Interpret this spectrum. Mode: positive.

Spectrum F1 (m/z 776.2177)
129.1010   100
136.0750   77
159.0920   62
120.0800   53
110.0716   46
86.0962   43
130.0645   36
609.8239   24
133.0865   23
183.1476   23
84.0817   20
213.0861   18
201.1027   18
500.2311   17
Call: Small ions: 130.0645 C9H8N+, 120.0800 C8H10N+, 86.0962 C5H12N+. Possible markers: 130.0645 (indole methylene), 120.0800 (phenylalanine immonium), 86.0962 (leucine or isoleucine immonium). Observed at 285 s.

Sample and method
Organism or sample type: Homo sapiens
Acquired on: impact
Run details: material: intestinal biopsy; clinical group: inflammatory bowel disease
